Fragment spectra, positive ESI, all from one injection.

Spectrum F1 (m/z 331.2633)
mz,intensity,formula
55.0547,62,C4H7+
67.0546,169,C5H7+
69.0702,132,C5H9+
79.0545,85,C6H7+
81.0701,224,C6H9+
83.0857,100,C6H11+
91.0542,245,C7H7+
93.0700,95,C7H9+
95.0855,147,C7H11+
105.0700,399,C8H9+
107.0855,75,C8H11+
109.1009,90,C8H13+
117.0698,86,C9H9+
119.0855,320,C9H11+
121.1014,86,C9H13+
131.0855,249,C10H11+
133.1012,200,C10H13+
145.1012,135,C11H13+
147.1166,110,C11H15+
159.1172,64,C12H15+
161.1326,81,C12H17+
175.1485,67,C13H19+
203.1795,103,C15H23+
211.1488,70,
215.1799,124,C16H23+
261.1848,69,C17H25O2+
313.2529,69,C22H33O+
331.2634,999,precursor
Assignment: C22H35O2+; most likely C22H34O2 as [M+H]+. No structure assigned. RT = 419 s

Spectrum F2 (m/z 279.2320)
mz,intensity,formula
67.0546,326,C5H7+
71.0859,926,C5H11+
79.0545,133,C6H7+
81.0701,626,C6H9+
83.0857,127,C6H11+
91.0543,136,C7H7+
93.0699,122,C7H9+
95.0855,507,C7H11+
99.0804,999,C6H11O+
105.0701,159,C8H9+
107.0856,145,C8H11+
109.1011,254,C8H13+
119.0855,123,C9H11+
121.1013,228,C9H13+
131.0855,115,C10H11+
135.1168,205,C10H15+
137.1327,119,C10H17+
145.1016,142,C11H13+
147.1169,755,C11H15+
149.0235,567,
153.1275,111,C10H17O+
163.1116,129,C11H15O+
163.1484,140,C12H19+
165.1274,449,C11H17O+
173.1328,105,
243.2110,222,C18H27+
261.2212,255,C18H29O+
279.2320,905,precursor
Assignment: Composition C18H31O2+; not identified further. RT = 404 s

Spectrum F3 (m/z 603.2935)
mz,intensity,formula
67.0546,117,C5H7+
81.0702,125,C6H9+
91.0544,98,C7H7+
93.0700,111,C7H9+
95.0855,115,C7H11+
98.9842,350,H4O4P+
105.0699,152,C8H9+
119.0856,198,C9H11+
121.1012,129,C9H13+
131.0856,133,C10H11+
133.1011,207,C10H13+
145.1011,80,C11H13+
147.1170,137,C11H15+
155.0105,999,C3H8O5P+
157.1013,97,C12H13+
161.1327,112,C12H17+
171.1171,141,C13H15+
175.1483,173,C13H19+
185.1325,159,C14H17+
189.1641,206,C14H21+
199.1481,134,C15H19+
203.1795,246,C15H23+
245.2270,130,C18H29+
259.2429,113,C19H31+
269.2267,704,C20H29+
287.2372,742,C20H31O+
317.0639,104,C9H18O10P+
361.2742,281,C23H37O3+
Assignment: Best ion formula, uncertain: C29H48O11P+. RT = 381 s

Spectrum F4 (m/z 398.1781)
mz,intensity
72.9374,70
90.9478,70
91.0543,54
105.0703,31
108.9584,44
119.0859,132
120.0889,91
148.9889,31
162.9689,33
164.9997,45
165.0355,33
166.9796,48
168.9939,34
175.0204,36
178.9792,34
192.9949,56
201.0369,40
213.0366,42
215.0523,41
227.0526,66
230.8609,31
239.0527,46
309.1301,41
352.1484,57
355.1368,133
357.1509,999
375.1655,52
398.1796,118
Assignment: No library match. No formula scored well. Fragments with one fitting formula: 119.0859 C9H11+, 91.0543 C7H7+. RT = 394 s

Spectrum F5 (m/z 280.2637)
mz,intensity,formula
55.0549,232,C4H7+
57.0704,251,C4H9+
67.0546,376,C5H7+
69.0703,587,C5H9+
71.0861,181,C5H11+
81.0701,859,C6H9+
83.0857,607,C6H11+
93.0699,194,C7H9+
95.0856,859,C7H11+
97.1013,552,C7H13+
107.0856,155,C8H11+
109.1013,570,C8H13+
119.0855,179,C9H11+
121.1012,223,C9H13+
123.1169,336,C9H15+
128.1072,172,C7H14NO+
133.1014,300,C10H13+
135.1170,219,C10H15+
147.1170,283,C11H15+
149.1328,232,C11H17+
151.1483,159,C11H19+
161.1324,213,
165.1641,171,C12H21+
175.1486,158,
179.1790,158,C13H23+
245.2264,823,C18H29+
263.2372,999,C18H31O+
280.2636,912,precursor
Assignment: Composition C18H34NO+; not identified further. Likely class: Fatty Acyls. RT = 431 s

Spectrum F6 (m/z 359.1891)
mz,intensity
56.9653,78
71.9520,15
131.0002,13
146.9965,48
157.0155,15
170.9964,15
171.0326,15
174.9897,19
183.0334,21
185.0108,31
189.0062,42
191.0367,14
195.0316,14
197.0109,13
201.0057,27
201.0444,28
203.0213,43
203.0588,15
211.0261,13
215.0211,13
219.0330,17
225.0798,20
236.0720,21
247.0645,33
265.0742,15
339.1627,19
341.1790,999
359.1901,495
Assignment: Likely metal adduct ion. RT = 394 s

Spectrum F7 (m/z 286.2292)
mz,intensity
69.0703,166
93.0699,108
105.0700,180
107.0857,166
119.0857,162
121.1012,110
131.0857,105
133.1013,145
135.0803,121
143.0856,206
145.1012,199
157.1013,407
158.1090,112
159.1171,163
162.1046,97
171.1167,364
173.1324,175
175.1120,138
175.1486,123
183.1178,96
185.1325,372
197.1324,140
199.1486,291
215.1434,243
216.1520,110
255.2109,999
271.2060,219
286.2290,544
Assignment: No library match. No formula scored well. Fragments with one fitting formula: 173.1324 C13H17+, 171.1167 C13H15+, 159.1171 C12H15+, 157.1013 C12H13+, 145.1012 C11H13+, 143.0856 C11H11+, 133.1013 C10H13+, 131.0857 C10H11+, 121.1012 C9H13+, 119.0857 C9H11+, 107.0857 C8H11+, 105.0700 C8H9+, 93.0699 C7H9+, 69.0703 C5H9+. RT = 457 s

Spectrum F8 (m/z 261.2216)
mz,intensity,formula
57.0704,46,C4H9+
67.0547,79,C5H7+
69.0703,48,C5H9+
79.0546,64,C6H7+
81.0702,136,C6H9+
93.0701,128,C7H9+
95.0856,157,C7H11+
105.0697,86,C8H9+
107.0857,133,C8H11+
109.1015,99,C8H13+
119.0857,75,C9H11+
121.1015,204,C9H13+
123.1168,55,C9H15+
131.0855,130,C10H11+
133.1015,87,C10H13+
135.1172,172,C10H15+
145.1012,136,C11H13+
147.1165,96,C11H15+
149.1325,117,C11H17+
159.1172,117,C12H15+
161.1328,112,C12H17+
163.1487,111,C12H19+
173.1324,134,C13H17+
175.1480,57,C13H19+
187.1483,106,C14H19+
217.1956,50,C16H25+
243.2111,655,C18H27+
261.2218,999,precursor
Assignment: Tentatively the lipid FA 18:3 (C18H30O2, [M+H-H2O]+). RT = 443 s

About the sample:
Organism or sample type: Homo sapiens
Mass spectrometer: Q Exactive
Preparation in this study: Positive mode LC-MS/MS on Q Exactive with C8, C18 or polar C18 columns.
Sample metadata: method: positive mode, polar C18 column, Q Exactive
Dataset: HIV-Associated Neurocognitive Disorder Column Test
MassIVE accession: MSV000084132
